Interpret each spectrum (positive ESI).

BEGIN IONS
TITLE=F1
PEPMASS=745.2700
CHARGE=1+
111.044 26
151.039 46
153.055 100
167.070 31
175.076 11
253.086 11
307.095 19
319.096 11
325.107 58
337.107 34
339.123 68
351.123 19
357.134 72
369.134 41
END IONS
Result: Ion C37H45O16+, likely [M+H]+ of C37H44O16; structure open. Class: 2-arylbenzofuran flavonoids. Confidence 0.75. It comes off at 9.0 min.
Peak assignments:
369.134: C21H21O6+
357.134: C20H21O6+
351.123: C21H19O5+
339.123: C20H19O5+
337.107: C20H17O5+
325.107: C19H17O5+
319.096: C20H15O4+
307.095: C19H15O4+
253.086: C16H13O3+
175.076: C11H11O2+
167.070: C9H11O3+
153.055: C8H9O3+
151.039: C8H7O3+
111.044: C6H7O2+

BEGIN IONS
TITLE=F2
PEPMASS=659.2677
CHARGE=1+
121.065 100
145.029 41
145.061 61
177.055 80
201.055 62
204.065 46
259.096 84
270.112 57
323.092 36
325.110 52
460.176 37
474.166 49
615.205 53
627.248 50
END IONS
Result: Ion C35H39N4O9+, likely [M+H]+ of C35H38N4O9; structure open. This scan alone may not settle the call. Confidence 0.74. It comes off at 9.1 min.
Peak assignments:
474.166: C26H24N3O6+
460.176: C27H26NO6+
270.112: C16H16NO3+
259.096: C15H15O4+
204.065: C11H10NO3+
201.055: C12H9O3+
177.055: C10H9O3+
145.061: C5H9N2O3+
145.029: C9H5O2+
121.065: C8H9O+
Possible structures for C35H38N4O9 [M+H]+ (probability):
15% COC(=O)C1C(=O)c2c([nH]c(Cc3[nH]c(C=O)c(C)c3CCO)c2C)C1c1[nH]c(C=C2NC(=O)C(C3CO3)=C2C)c(C)c1CCC(=O)O (in silico)
85% not listed

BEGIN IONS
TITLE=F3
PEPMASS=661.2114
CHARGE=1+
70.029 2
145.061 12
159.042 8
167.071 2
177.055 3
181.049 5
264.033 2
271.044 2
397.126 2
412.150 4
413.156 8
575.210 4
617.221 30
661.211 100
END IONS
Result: Best ion formula, uncertain: C30H38NaO15+. Confidence 0.77. It comes off at 9.3 min.
Peak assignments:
661.211: C30H38NaO15+ (precursor)
617.221: C29H38NaO13+
575.210: C27H36NaO12+
413.156: C21H26NaO7+
397.126: C20H22NaO7+
271.044: C11H11O8+
181.049: C9H9O4+
177.055: C10H9O3+
167.071: C9H11O3+
159.042: C8H8NaO2+

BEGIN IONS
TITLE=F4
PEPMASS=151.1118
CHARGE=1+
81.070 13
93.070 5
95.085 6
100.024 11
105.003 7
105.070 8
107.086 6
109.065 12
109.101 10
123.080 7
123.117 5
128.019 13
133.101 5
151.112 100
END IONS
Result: Composition C10H15O+; not identified further. May be an in-source fragment. Confidence 0.95. It comes off at 9.6 min.
Peak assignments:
151.112: C10H15O+ (precursor)
133.101: C10H13+
123.117: C9H15+
123.080: C8H11O+
109.101: C8H13+
109.065: C7H9O+
107.086: C8H11+
105.070: C8H9+
95.085: C7H11+
93.070: C7H9+
81.070: C6H9+

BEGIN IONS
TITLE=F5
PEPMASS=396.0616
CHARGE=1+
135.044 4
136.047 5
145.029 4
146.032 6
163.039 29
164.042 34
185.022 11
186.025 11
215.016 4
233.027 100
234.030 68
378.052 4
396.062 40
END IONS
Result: [M+Na]+ of C15H16O11; best candidate, uncertain: 2-O-caffeoylglucaric acid, O=C(C=Cc1ccc(O)c(O)c1)OC(C(=O)O)C(O)C(O)C(O)C(=O)O. The selected precursor is its M+1 isotope peak. Confidence 0.53. It comes off at 11.7 min.

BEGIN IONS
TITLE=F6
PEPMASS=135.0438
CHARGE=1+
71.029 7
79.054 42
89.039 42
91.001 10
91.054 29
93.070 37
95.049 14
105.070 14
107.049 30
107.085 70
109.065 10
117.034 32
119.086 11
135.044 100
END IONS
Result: Ion C8H7O2+, likely [M+H]+ of C8H6O2; structure open. Confidence 0.82. It comes off at 12.6 min.
Peak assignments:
135.044: C8H7O2+ (precursor)
117.034: C8H5O+
107.049: C7H7O+
91.054: C7H7+
89.039: C7H5+
79.054: C6H7+
Possible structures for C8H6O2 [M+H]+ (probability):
5% Phthalide, O=C1OCc2ccccc21
5% cycloocta-2,5,7-triene-1,4-dione, O=c1ccccc(=O)cc1
4% 4H-1-benzofuran-2-one, O=C1C=C2CC=CC=C2O1
3% Phthalaldehyde, O=Cc1ccccc1C=O
83% not listed

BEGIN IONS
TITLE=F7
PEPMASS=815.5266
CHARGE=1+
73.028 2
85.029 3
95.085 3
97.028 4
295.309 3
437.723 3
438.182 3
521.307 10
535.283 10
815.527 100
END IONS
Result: Small ions: 97.028 C5H5O2+, 95.085 C7H11+, 85.029 C4H5O2+, 73.028 C3H5O2+. Formula: undetermined. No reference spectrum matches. It comes off at 14.9 min.

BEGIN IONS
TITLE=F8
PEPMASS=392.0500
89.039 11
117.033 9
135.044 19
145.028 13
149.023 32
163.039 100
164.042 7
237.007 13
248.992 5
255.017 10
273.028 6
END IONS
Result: Small ions: 89.039 C7H5+. Formula: undetermined. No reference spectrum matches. It comes off at 15.7 min.

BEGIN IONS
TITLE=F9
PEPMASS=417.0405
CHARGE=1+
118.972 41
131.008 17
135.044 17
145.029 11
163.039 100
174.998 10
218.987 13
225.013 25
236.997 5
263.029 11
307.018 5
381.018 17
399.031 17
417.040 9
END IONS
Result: Precursor loses H2O to 399.031, 2 H2O to 381.018. Formula: undetermined. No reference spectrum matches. It comes off at 15.8 min.

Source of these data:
Sample origin: Solanum lycopersicum
Instrument: Q Exactive
This injection: material: Stem; extract: methanol-water (1:1); method: Scherzo column, positive ESI, Q Exactive
Dataset: Tomato Endophyte Positive Mode
Keywords: Tomato, Endophyte
Repository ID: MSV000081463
